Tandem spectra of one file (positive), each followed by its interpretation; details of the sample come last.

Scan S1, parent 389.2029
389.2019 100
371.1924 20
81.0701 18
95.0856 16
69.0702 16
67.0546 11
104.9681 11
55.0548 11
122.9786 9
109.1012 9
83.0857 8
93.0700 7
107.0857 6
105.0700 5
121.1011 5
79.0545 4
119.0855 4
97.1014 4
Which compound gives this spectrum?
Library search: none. Ranked ion formulas (unconfirmed): C16H29N4O7+ (score 0.66, explains 83%); C15H33O11+ (score 0.34, explains 80%). Top candidate: [M+H]+ of C16H28N4O7. If C16H29N4O7+: fragment formulas: 371.1924 C16H27N4O6+, 121.1011 C9H13+, 119.0855 C9H11+, 109.1012 C8H13+, 107.0857 C8H11+, 105.0700 C8H9+, 97.1014 C7H13+, 95.0856 C7H11+, 93.0700 C7H9+, 83.0857 C6H11+, 81.0701 C6H9+, 79.0545 C6H7+, 69.0702 C5H9+, 67.0546 C5H7+, 55.0548 C4H7+. Mass differences fit H2O to 371.1924. RT 5.2 min.

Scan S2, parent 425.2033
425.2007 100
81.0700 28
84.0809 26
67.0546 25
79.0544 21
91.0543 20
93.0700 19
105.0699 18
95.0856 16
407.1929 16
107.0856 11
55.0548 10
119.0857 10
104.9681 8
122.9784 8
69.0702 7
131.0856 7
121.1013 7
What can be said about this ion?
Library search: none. Ranked ion formulas (unconfirmed): C19H29N4O7+ (score 0.75, explains 87%). Top candidate: [M+H]+ of C19H28N4O7. If C19H29N4O7+: fragment formulas: 407.1929 C19H27N4O6+, 131.0856 C10H11+, 121.1013 C9H13+, 119.0857 C9H11+, 107.0856 C8H11+, 105.0699 C8H9+, 95.0856 C7H11+, 93.0700 C7H9+, 91.0543 C7H7+, 84.0809 C5H10N+, 81.0700 C6H9+, 79.0544 C6H7+, 69.0702 C5H9+, 67.0546 C5H7+, 55.0548 C4H7+. Mass differences fit H2O to 407.1929. RT 5.3 min.

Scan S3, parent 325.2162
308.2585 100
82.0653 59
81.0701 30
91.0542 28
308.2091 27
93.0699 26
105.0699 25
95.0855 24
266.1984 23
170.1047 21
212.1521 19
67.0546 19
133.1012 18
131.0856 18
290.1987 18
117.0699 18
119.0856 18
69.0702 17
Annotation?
Composition C22H29O2+; not identified further. Much of the strong signal is not assigned to this ion. RT 5.3 min.

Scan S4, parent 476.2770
304.2635 100 C20H34NO+
104.1070 34 C5H14NO+
115.0867 14
120.0655 9 C4H10NO3+
184.0734 6 C5H15NO4P+
86.0965 6 C5H12N+
95.0855 5 C7H11+
476.2778 5 C23H43NO7P+ (precursor)
81.0700 5 C6H9+
70.0655 5 C4H8N+
67.0545 4 C5H7+
98.0601 4 C5H8NO+
105.0702 4
102.0550 4
98.9841 3
93.0700 3
124.9999 3
109.1012 3
Which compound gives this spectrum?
[M+H]+ of C23H42NO7P; a weak lead is GP-NAE 18:3, CCC=CCC=CCC=CCCCCCCCC(=O)NCCOP(=O)(O)OCC(O)CO or something close to it. Class: Glycerophospholipids. RT 5.4 min.
Chance of each structure for C23H42NO7P [M+H]+: GP-NAE 18:3, CCC=CCC=CCC=CCCCCCCCC(=O)NCCOP(=O)(O)OCC(O)CO (0.65) | other (0.35)

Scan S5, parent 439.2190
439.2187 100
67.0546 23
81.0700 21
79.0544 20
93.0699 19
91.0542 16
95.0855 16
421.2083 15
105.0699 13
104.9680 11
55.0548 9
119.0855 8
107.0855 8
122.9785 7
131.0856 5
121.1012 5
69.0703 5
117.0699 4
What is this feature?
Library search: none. Ranked ion formulas (unconfirmed): C20H31N4O7+ (score 0.55, explains 83%). Top candidate: [M+H]+ of C20H30N4O7. If C20H31N4O7+: main product ions: 421.2083 C20H29N4O6+, 131.0856 C10H11+, 121.1012 C9H13+, 119.0855 C9H11+, 117.0699 C9H9+, 107.0855 C8H11+, 105.0699 C8H9+, 95.0855 C7H11+, 93.0699 C7H9+, 91.0542 C7H7+, 81.0700 C6H9+, 79.0544 C6H7+, 69.0703 C5H9+, 67.0546 C5H7+, 55.0548 C4H7+. Mass differences fit H2O to 421.2083. RT 5.6 min.

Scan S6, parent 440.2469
156.0325 100 C3H10NO4S+
138.0220 29 C3H8NO3S+
285.2214 20 C20H29O+
105.0700 19 C8H9+
67.0546 13 C5H7+
81.0701 13 C6H9+
93.0699 10 C7H9+
104.1070 9 C5H14NO+
95.0856 9 C7H11+
79.0544 9 C6H7+
91.0542 9 C7H7+
119.0856 8 C9H11+
267.2107 8 C20H27+
201.1638 7 C15H21+
131.0855 7 C10H11+
133.1013 7 C10H13+
145.1012 7 C11H13+
122.0966 6 C8H12N+
What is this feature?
Ion C23H38NO5S+, likely [M+H]+ of C23H37NO5S; structure open. RT 5.6 min.

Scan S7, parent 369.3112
115.0866 100 C5H11N2O+
70.0655 89 C4H8N+
116.0706 25 C5H10NO2+
369.3131 16 C21H41N2O3+ (precursor)
133.0970 8 C5H13N2O2+
351.3005 6 C21H39N2O2+
352.2847 5 C21H38NO3+
333.2900 3
81.0701 3
306.2789 3
95.0855 2
97.0760 2
Identity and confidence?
Ion C21H41N2O3+, likely [M+H]+ of C21H40N2O3; structure open. Class: Carboxylic acids and derivatives. RT 5.7 min.

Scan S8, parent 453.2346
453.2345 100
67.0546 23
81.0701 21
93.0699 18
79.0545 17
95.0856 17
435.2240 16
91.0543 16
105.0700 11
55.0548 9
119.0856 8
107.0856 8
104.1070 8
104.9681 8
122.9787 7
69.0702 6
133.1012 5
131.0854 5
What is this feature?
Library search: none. Ranked ion formulas (unconfirmed): C21H33N4O7+ (score 0.76, explains 87%). Top candidate: [M+H]+ of C21H32N4O7. If C21H33N4O7+: fragments: 435.2240 C21H31N4O6+, 133.1012 C10H13+, 131.0854 C10H11+, 119.0856 C9H11+, 107.0856 C8H11+, 105.0700 C8H9+, 104.1070 C5H14NO+, 95.0856 C7H11+, 93.0699 C7H9+, 91.0543 C7H7+, 81.0701 C6H9+, 79.0545 C6H7+, 69.0702 C5H9+, 67.0546 C5H7+, 55.0548 C4H7+. Mass differences fit H2O to 435.2240. RT 5.7 min.

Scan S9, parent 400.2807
133.0608 100 C4H9N2O3+
166.0533 25 C11H6N2+•
87.0554 25 C3H7N2O+
336.2534 24
74.0239 16 C2H4NO2+
56.0500 10 C3H6N+
105.0699 9 C8H9+
109.1012 9 C8H13+
75.0266 7
95.0855 7 C7H11+
268.2271 6 C16H30NO2+
173.0558 6 C6H9N2O4+
81.0701 6 C6H9+
211.2059 6 C14H27O+
72.0810 6 C4H10N+
136.0757 6 C8H10NO+
149.0272 5
118.0862 5 C5H12NO2+
What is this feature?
[M+H]+ of C20H37N3O5; a weak lead is CCCCCCCCCCCCCC(=O)NCC(=O)NC(CC(N)=O)C(=O)O or something close to it. Class: Carboxylic acids and derivatives. RT 5.9 min.
Chance of each structure for C20H37N3O5 [M+H]+: CCCCCCCCCCCCCC(=O)NCC(=O)NC(CC(N)=O)C(=O)O (0.63) | other (0.37)

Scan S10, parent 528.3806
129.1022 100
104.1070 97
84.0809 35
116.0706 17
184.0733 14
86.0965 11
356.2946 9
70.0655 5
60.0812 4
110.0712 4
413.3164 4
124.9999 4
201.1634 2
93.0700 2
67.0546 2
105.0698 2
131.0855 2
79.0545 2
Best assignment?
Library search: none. Ranked ion formulas (unconfirmed): C31H50N3O4+ (score 0.09, explains 97%). Fragments with one fitting formula: 129.1022 C6H13N2O+, 116.0706 C5H10NO2+, 104.1070 C5H14NO+, 86.0965 C5H12N+, 84.0809 C5H10N+, 70.0655 C4H8N+. Often a marker: 104.1070 (choline), 84.0809 (lysine or pipecolate immonium); isomers are possible. RT 5.9 min.

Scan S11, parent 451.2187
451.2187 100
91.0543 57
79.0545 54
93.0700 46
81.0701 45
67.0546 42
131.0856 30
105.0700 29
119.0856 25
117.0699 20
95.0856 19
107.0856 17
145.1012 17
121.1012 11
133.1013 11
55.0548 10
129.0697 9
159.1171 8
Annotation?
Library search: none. Ranked ion formulas (unconfirmed): C21H31N4O7+ (score 0.37, explains 97%); C20H35O11+ (score 0.19, explains 97%). Fragments with one fitting formula: 159.1171 C12H15+, 145.1012 C11H13+, 133.1013 C10H13+, 131.0856 C10H11+, 129.0697 C10H9+, 121.1012 C9H13+, 119.0856 C9H11+, 117.0699 C9H9+, 107.0856 C8H11+, 105.0700 C8H9+, 95.0856 C7H11+, 93.0700 C7H9+, 91.0543 C7H7+, 81.0701 C6H9+, 79.0545 C6H7+, 67.0546 C5H7+. Often a marker: 91.0543 (benzyl or tropylium); isomers are possible. RT 6.0 min.

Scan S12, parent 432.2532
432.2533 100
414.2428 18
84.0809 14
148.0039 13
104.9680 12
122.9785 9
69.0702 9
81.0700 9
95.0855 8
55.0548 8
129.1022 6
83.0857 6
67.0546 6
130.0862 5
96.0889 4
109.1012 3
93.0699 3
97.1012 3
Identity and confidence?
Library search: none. No confident formula. Mass differences fit H2O to 414.2428. Fragments with one fitting formula: 130.0862 C6H12NO2+, 129.1022 C6H13N2O+, 109.1012 C8H13+, 97.1012 C7H13+, 95.0855 C7H11+, 93.0699 C7H9+, 84.0809 C5H10N+, 83.0857 C6H11+, 81.0700 C6H9+, 69.0702 C5H9+, 67.0546 C5H7+. Often a marker: 84.0809 (lysine or pipecolate immonium); isomers are possible. RT 6.0 min.

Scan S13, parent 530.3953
129.1022 100 C6H13N2O+
84.0809 61 C5H10N+
104.1070 25 C5H14NO+
147.1127 12 C6H15N2O2+
72.0811 9 C4H10N+
130.0863 9 C6H12NO2+
184.0733 9
86.0965 8 C5H12N+
530.4025 4
105.0700 4
413.3162 3
124.9999 3
131.0854 3
101.1073 2
67.0546 2
201.1641 2
93.0700 2
148.0039 2
Identity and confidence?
Ion formula probably C31H52N3O4+. RT 6.1 min.

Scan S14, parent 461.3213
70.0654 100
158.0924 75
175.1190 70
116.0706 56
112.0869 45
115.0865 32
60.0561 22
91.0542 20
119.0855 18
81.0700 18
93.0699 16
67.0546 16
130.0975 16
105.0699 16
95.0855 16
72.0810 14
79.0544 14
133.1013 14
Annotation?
Ion formula probably C26H42N3O4+. The selected precursor is its M+1 isotope peak. RT 6.1 min.

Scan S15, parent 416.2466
85.0285 100 C4H5O2+
124.0063 92 C2H6NO3S+
72.0811 36 C4H10N+
265.2525 28 C18H33O+
95.0855 26 C7H11+
81.0700 21 C6H9+
83.0856 18 C6H11+
69.0702 18 C5H9+
121.1012 17 C9H13+
97.1012 16 C7H13+
109.1012 15 C8H13+
118.0862 14 C5H12NO2+
135.1168 14 C10H15+
247.2420 11 C18H31+
67.0545 11 C5H7+
60.0812 10 C3H10N+
105.9957 10 C2H4NO2S+
93.0699 9 C7H9+
Identity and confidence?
Ion formula probably C21H38NO5S+. RT 6.2 min.

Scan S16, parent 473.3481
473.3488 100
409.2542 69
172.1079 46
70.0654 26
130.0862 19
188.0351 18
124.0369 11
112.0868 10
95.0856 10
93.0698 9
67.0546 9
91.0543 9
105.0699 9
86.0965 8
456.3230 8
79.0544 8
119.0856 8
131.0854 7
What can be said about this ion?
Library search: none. No confident formula. Fragments with one fitting formula: 172.1079 C7H14N3O2+, 131.0854 C10H11+, 130.0862 C6H12NO2+, 119.0856 C9H11+, 112.0868 C5H10N3+, 105.0699 C8H9+, 95.0856 C7H11+, 93.0698 C7H9+, 91.0543 C7H7+, 86.0965 C5H12N+, 79.0544 C6H7+, 70.0654 C4H8N+, 67.0546 C5H7+. Often a marker: 70.0654 (proline immonium); isomers are possible. RT 6.2 min.

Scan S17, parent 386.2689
386.2690 100 C24H36NO3+ (precursor)
84.0809 82 C5H10N+
148.0038 60
85.0285 49 C4H5O2+
85.0842 24
74.0603 20 C3H8NO+
130.0862 11 C6H12NO2+
156.0655 10 C7H10NO3+
81.0700 9 C6H9+
95.0855 9 C7H11+
93.0699 9 C7H9+
67.0545 8 C5H7+
105.0699 8 C8H9+
129.1021 7
340.2637 7 C23H34NO+
91.0542 7 C7H7+
79.0544 7 C6H7+
147.1130 7
Best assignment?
Ion formula probably C24H36NO3+. RT 6.2 min.

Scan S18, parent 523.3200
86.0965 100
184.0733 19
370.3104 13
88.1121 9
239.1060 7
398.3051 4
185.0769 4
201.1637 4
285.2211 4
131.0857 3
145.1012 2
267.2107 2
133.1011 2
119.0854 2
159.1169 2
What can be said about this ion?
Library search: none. Ranked ion formulas (unconfirmed): C28H47N2O5S+ (score 0.80, explains 96%). If C28H47N2O5S+: peaks explained: 398.3051 C26H40NO2+, 370.3104 C25H40NO+, 88.1121 C5H14N+, 86.0965 C5H12N+. RT 6.3 min.

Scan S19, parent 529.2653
91.0542 100 C7H7+
529.2653 85 C26H41O11+ (precursor)
79.0544 85 C6H7+
93.0699 64 C7H9+
67.0546 59 C5H7+
105.0699 53 C8H9+
81.0700 39 C6H9+
131.0855 36 C10H11+
119.0855 34 C9H11+
117.0698 32 C9H9+
129.0699 19 C10H9+
95.0855 17 C7H11+
107.0855 17 C8H11+
133.1011 15 C10H13+
145.1012 15 C11H13+
143.0855 14 C11H11+
95.0491 12 C6H7O+
157.1009 10 C12H13+
Which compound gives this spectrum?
Ion formula probably C26H41O11+. This spectrum alone may not be enough to confirm it. RT 6.3 min.

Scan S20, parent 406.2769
342.2792 100 C23H36NO+
105.0369 89 C4H9OS+
122.0634 44 C4H12NOS+
112.0757 10 C6H10NO+
93.0699 8 C7H9+
79.0544 8 C6H7+
67.0546 7 C5H7+
81.0700 7 C6H9+
91.0542 7 C7H7+
131.0856 7 C10H11+
105.0697 6 C8H9+
119.0855 6 C9H11+
95.0855 6 C7H11+
107.0855 5 C8H11+
145.1012 5 C11H13+
124.0758 4 C7H10NO+
58.0656 4 C3H8N+
133.1011 4 C10H13+
What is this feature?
Ion formula probably C24H40NO2S+. RT 6.4 min.

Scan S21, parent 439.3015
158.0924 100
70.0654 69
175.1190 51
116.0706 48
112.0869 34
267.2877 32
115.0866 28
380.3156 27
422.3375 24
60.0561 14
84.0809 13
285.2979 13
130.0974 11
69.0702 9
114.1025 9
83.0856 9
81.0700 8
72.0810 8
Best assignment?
Composition C21H45NO6P+; not identified further. The selected precursor is its M+1 isotope peak. RT 6.4 min.

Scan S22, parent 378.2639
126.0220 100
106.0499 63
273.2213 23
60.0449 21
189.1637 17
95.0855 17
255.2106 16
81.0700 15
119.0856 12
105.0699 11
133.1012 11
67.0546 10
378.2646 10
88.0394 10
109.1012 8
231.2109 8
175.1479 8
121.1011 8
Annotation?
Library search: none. No confident formula. Fragments with one fitting formula: 133.1012 C10H13+, 121.1011 C9H13+, 119.0856 C9H11+, 109.1012 C8H13+, 106.0499 C3H8NO3+, 105.0699 C8H9+, 95.0855 C7H11+, 88.0394 C3H6NO2+, 81.0700 C6H9+, 67.0546 C5H7+, 60.0449 C2H6NO+. RT 6.4 min.

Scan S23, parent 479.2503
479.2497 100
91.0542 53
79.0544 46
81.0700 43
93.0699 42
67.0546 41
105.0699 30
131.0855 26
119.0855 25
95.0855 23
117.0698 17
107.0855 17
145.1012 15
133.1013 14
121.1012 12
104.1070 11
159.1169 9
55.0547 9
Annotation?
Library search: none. Ranked ion formulas (unconfirmed): C23H35N4O7+ (score 0.34, explains 100%). Fragments with one fitting formula: 159.1169 C12H15+, 145.1012 C11H13+, 133.1013 C10H13+, 131.0855 C10H11+, 121.1012 C9H13+, 119.0855 C9H11+, 117.0698 C9H9+, 107.0855 C8H11+, 105.0699 C8H9+, 104.1070 C5H14NO+, 95.0855 C7H11+, 93.0699 C7H9+, 91.0542 C7H7+, 81.0700 C6H9+, 79.0544 C6H7+, 67.0546 C5H7+, 55.0547 C4H7+. Often a marker: 104.1070 (choline), 91.0542 (benzyl or tropylium); isomers are possible. RT 6.5 min.

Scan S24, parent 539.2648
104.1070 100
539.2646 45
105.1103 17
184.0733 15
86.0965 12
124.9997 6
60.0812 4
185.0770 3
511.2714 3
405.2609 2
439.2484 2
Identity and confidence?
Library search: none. No confident formula. Fragments with one fitting formula: 104.1070 C5H14NO+, 86.0965 C5H12N+. Often a marker: 104.1070 (choline); isomers are possible. RT 6.6 min.

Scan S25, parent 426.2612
426.2622 100 C24H37NNaO4+ (precursor)
142.0475 35 C4H9NNaO3+
84.0809 15 C5H10N+
408.2503 8 C24H35NNaO3+
364.2605 6 C23H35NNaO+
129.1022 6
130.0862 4 C6H12NO2+
126.0218 3
120.0809 3 C8H10N+
147.1129 2
124.0366 2 C4H7NNaO2+
85.0842 2
105.0698 2 C8H9+
166.0860 2 C9H12NO2+
72.0810 2 C4H10N+
121.1014 2 C9H13+
81.0700 2 C6H9+
69.0702 2 C5H9+
Which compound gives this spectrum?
Ion formula probably C24H37NNaO4+. RT 6.6 min.

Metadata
Source given for the study: environmental samples
Acquired on: Q Exactive
Method: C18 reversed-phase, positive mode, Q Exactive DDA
Data set: Earth Microbiome Project - EMP500 - Metabolomics v2 - Q-Exactive
MassIVE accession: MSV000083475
